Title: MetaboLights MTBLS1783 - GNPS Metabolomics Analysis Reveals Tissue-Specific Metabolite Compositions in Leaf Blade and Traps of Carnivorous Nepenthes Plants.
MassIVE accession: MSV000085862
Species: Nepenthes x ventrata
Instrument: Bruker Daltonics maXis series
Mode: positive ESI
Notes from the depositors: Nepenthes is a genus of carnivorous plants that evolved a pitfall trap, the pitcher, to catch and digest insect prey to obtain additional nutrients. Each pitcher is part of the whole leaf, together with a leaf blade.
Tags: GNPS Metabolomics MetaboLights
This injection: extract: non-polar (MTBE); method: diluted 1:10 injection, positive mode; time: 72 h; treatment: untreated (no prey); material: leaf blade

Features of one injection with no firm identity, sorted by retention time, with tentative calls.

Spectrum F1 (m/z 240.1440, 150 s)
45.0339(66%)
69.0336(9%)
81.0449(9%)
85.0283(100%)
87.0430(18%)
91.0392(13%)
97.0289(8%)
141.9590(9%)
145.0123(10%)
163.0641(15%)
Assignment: Ion C9H22NO6+, likely [M+NH4]+ of C9H18O6; structure open. Class: Organooxygen compounds. A better scan would help confirm this.
Candidates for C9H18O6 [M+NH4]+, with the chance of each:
  30% 2-(hydroxymethyl)-6-propan-2-yloxyoxane-3,4,5-triol, CC(C)OC1OC(CO)C(O)C(O)C1O
  20% 2-(hydroxymethyl)-6-propoxyoxane-3,4,5-triol, CCCOC1OC(CO)C(O)C(O)C1O
  50% not listed

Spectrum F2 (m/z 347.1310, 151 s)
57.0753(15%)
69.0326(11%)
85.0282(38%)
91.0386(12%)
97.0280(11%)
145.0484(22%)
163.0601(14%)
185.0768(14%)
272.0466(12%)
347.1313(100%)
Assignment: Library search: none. No confident formula. Losses from the precursor: C6H10O5 to 185.0768. Low-mass fragments fit 91.0386 C3H7O3+, 85.0282 C4H5O2+.

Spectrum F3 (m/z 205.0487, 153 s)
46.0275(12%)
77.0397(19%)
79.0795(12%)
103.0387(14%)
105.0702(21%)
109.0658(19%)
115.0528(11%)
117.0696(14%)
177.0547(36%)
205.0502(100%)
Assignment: Composition C11H9O4+; not identified further.

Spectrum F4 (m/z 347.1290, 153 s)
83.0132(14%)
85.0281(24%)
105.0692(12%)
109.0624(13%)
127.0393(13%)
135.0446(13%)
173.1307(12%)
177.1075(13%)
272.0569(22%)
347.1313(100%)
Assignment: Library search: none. No confident formula. Low-mass fragments fit 127.0393 C6H7O3+, 105.0692 C8H9+, 85.0281 C4H5O2+, 83.0132 C4H3O2+.

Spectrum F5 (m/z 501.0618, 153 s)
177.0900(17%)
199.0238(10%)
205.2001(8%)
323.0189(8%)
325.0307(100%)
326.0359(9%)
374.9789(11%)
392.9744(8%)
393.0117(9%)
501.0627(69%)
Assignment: Tentatively Quercetin-3-O-glucuronide, O=C(O)C1OC(Oc2c(-c3ccc(O)c(O)c3)oc3cc(O)cc(O)c3c2=O)C(O)C(O)C1O or a related isomer (C21H18O13, [M+Na]+).
Candidates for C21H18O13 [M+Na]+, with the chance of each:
  22% Quercetin-3-O-glucuronide, O=C(O)C1OC(Oc2c(-c3ccc(O)c(O)c3)oc3cc(O)cc(O)c3c2=O)C(O)C(O)C1O
  78% not listed

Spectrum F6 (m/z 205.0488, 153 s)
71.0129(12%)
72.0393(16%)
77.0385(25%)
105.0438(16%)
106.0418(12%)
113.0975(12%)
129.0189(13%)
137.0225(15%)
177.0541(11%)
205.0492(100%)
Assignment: Composition C11H9O4+; not identified further.

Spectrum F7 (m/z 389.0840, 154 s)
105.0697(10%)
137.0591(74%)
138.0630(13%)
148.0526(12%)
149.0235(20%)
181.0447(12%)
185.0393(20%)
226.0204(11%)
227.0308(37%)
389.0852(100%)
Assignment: Ion C17H18NaO9+, likely [M+Na]+ of C17H18O9; structure open. A better scan would help confirm this.

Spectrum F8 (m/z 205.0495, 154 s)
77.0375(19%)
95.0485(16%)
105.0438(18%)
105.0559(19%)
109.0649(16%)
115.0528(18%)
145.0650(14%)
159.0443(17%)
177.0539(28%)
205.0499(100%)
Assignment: Composition C11H9O4+; not identified further.

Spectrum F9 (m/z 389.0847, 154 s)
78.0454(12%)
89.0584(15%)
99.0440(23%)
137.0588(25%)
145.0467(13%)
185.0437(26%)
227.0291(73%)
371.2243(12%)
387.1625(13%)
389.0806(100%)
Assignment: Ion formula probably C17H18NaO9+.

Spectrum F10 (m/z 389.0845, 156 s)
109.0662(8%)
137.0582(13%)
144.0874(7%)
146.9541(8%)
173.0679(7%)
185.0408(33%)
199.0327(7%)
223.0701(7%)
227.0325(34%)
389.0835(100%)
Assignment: Ion C17H18NaO9+, likely [M+Na]+ of C17H18O9; structure open.

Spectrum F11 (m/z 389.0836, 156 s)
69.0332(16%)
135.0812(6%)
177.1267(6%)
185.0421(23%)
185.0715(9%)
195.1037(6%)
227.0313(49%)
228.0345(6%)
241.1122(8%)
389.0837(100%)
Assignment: Ion C17H18NaO9+, likely [M+Na]+ of C17H18O9; structure open.

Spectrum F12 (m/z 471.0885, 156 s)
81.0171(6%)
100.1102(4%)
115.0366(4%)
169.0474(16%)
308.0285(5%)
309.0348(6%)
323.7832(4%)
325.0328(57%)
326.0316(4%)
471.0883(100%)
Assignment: Tentatively quercitrin, CC1OC(Oc2c(-c3ccc(O)c(O)c3)oc3cc(O)cc(O)c3c2=O)C(O)C(O)C1O or a related isomer (C21H20O11, [M+Na]+). Class: Flavonoids.
Candidates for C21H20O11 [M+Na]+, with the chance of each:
  39% quercitrin, CC1OC(Oc2c(-c3ccc(O)c(O)c3)oc3cc(O)cc(O)c3c2=O)C(O)C(O)C1O
  6% quercetin 3-O-rhamnofuranoside, CC(O)C1OC(Oc2c(-c3ccc(O)c(O)c3)oc3cc(O)cc(O)c3c2=O)C(O)C1O
  55% not listed

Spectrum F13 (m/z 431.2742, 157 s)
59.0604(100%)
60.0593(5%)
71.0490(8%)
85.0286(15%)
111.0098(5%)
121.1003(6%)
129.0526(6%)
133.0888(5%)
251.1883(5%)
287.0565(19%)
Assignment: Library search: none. No confident formula. Low-mass fragments fit 121.1003 C9H13+, 85.0286 C4H5O2+, 59.0604 C2H7N2+.

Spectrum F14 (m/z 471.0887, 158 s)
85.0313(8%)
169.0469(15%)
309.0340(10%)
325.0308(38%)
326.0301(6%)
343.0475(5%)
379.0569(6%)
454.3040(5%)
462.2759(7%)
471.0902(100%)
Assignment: Tentatively quercitrin, CC1OC(Oc2c(-c3ccc(O)c(O)c3)oc3cc(O)cc(O)c3c2=O)C(O)C(O)C1O or a related isomer (C21H20O11, [M+Na]+).

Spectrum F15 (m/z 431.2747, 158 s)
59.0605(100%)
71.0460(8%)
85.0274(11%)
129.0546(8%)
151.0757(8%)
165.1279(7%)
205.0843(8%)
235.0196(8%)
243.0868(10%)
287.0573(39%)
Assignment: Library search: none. No confident formula. Low-mass fragments fit 165.1279 C11H17O+, 151.0757 C9H11O2+, 129.0546 C6H9O3+, 85.0274 C4H5O2+, 59.0605 C2H7N2+.

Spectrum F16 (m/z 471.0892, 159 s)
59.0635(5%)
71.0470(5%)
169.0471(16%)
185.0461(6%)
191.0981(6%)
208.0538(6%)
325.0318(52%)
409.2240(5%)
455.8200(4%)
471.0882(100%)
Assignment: Tentatively quercitrin, CC1OC(Oc2c(-c3ccc(O)c(O)c3)oc3cc(O)cc(O)c3c2=O)C(O)C(O)C1O or a related isomer (C21H20O11, [M+Na]+). Class: Flavonoids.
Candidates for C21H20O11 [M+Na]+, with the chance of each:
  39% quercitrin, CC1OC(Oc2c(-c3ccc(O)c(O)c3)oc3cc(O)cc(O)c3c2=O)C(O)C(O)C1O
  5% quercetin 3-O-rhamnofuranoside, CC(O)C1OC(Oc2c(-c3ccc(O)c(O)c3)oc3cc(O)cc(O)c3c2=O)C(O)C1O
  56% not listed

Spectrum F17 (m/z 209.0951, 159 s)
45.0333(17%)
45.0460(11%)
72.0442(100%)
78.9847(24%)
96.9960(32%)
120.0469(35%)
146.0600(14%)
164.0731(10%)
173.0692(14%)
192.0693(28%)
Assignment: Ion C7H17N2O3S+, likely [M+H]+ of C7H16N2O3S; structure open.

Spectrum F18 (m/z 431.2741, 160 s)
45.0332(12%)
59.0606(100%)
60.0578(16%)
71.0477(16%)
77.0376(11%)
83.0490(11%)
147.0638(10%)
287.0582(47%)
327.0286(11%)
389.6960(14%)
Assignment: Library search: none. No confident formula. Low-mass fragments fit 77.0376 C6H5+, 59.0606 C2H7N2+, 45.0332 C2H5O+.

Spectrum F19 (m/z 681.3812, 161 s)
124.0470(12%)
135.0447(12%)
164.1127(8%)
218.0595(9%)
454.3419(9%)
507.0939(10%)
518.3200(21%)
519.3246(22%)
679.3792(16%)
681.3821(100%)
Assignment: Ion formula probably C34H58NaO12+. A better scan would help confirm this.

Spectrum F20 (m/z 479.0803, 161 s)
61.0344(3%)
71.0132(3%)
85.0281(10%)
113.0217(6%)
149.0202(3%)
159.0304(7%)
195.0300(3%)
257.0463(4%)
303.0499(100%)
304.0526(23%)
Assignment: Tentatively Quercetin-3-O-glucuronide, O=C(O)C1OC(Oc2c(-c3ccc(O)c(O)c3)oc3cc(O)cc(O)c3c2=O)C(O)C(O)C1O or a related isomer (C21H18O13, [M+H]+). Class: Flavonoids. A better scan would help confirm this.

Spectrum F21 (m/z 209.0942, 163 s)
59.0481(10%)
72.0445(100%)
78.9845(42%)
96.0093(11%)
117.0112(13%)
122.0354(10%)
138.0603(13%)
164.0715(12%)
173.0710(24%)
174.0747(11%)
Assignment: Ion formula probably C7H17N2O3S+. A better scan would help confirm this.

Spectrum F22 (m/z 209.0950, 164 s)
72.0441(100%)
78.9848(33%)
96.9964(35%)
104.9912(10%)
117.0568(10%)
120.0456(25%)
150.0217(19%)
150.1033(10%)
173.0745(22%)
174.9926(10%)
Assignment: Ion C7H17N2O3S+, likely [M+H]+ of C7H16N2O3S; structure open.

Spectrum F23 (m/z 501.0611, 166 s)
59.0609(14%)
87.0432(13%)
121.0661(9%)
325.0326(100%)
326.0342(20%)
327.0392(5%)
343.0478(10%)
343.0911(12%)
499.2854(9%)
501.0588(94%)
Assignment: Ion formula probably C21H18NaO13+. A better scan would help confirm this.

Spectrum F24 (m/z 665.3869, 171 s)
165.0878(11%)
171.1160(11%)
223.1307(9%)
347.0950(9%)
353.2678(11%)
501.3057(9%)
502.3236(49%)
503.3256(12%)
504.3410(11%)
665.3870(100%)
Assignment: Ion formula probably C34H58NaO11+.

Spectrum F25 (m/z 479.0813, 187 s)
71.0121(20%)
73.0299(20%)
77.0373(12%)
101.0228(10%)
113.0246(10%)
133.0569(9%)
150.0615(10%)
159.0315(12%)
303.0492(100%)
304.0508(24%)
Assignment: Tentatively Quercetin-3-O-glucuronide, O=C(O)C1OC(Oc2c(-c3ccc(O)c(O)c3)oc3cc(O)cc(O)c3c2=O)C(O)C(O)C1O or a related isomer (C21H18O13, [M+H]+). Class: Flavonoids.
Candidates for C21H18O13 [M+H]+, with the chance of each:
  29% Quercetin-3-O-glucuronide, O=C(O)C1OC(Oc2c(-c3ccc(O)c(O)c3)oc3cc(O)cc(O)c3c2=O)C(O)C(O)C1O
  71% not listed

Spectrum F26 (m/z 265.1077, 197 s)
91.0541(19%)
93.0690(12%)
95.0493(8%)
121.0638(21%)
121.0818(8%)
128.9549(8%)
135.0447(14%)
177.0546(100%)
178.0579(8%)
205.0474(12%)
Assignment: Ion C14H17O5+, likely [M+H]+ of C14H16O5; structure open.

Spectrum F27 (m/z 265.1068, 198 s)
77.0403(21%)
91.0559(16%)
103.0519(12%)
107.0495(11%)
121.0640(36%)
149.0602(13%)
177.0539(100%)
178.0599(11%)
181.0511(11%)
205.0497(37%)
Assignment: Ion formula probably C14H17O5+. This ion alone may not settle the call.

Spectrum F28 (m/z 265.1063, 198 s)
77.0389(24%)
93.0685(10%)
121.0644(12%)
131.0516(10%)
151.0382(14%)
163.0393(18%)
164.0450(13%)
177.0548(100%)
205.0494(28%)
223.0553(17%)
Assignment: Ion C14H17O5+, likely [M+H]+ of C14H16O5; structure open.

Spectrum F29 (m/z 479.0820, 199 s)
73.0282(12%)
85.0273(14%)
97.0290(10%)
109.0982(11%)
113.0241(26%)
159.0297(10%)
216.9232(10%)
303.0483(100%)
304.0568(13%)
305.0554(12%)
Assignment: Tentatively Quercetin-3-O-glucuronide, O=C(O)C1OC(Oc2c(-c3ccc(O)c(O)c3)oc3cc(O)cc(O)c3c2=O)C(O)C(O)C1O or a related isomer (C21H18O13, [M+H]+). Class: Flavonoids. A better scan would help confirm this.
Candidates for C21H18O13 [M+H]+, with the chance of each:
  35% Quercetin-3-O-glucuronide, O=C(O)C1OC(Oc2c(-c3ccc(O)c(O)c3)oc3cc(O)cc(O)c3c2=O)C(O)C(O)C1O
  65% not listed

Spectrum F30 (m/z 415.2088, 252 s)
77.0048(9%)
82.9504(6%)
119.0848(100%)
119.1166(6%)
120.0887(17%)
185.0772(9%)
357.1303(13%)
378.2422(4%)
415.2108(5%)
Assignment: Ion formula probably C22H32NaO6+.

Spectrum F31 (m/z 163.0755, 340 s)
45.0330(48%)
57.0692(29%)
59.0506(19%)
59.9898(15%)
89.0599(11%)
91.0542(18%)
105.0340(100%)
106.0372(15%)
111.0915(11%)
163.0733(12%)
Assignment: Ion C10H11O2+, likely [M+H]+ of C10H10O2; structure open.
Candidates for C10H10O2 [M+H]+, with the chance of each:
  25% Benzoylacetone, CC(=O)CC(=O)c1ccccc1
  14% Allyl benzoate, C=CCOC(=O)c1ccccc1
  4% cyclopropyl benzoate, O=C(OC1CC1)c1ccccc1
  57% not listed

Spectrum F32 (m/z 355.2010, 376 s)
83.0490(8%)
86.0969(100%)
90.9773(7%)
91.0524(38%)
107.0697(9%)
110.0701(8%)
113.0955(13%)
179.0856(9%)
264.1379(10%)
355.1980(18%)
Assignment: Ion formula probably C21H27N2O3+. A better scan would help confirm this.

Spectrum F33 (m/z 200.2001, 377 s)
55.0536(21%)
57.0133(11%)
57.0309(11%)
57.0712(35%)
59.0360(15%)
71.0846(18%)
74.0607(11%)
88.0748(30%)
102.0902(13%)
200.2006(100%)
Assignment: Ion C12H26NO+, likely [M+H]+ of C12H25NO; structure open.
Candidates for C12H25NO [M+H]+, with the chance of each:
  36% Dodecanamide, CCCCCCCCCCCC(N)=O
  64% not listed

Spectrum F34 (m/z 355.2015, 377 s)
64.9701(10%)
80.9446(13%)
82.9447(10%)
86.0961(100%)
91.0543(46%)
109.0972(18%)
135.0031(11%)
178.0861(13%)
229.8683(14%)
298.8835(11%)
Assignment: Ion formula probably C21H27N2O3+.
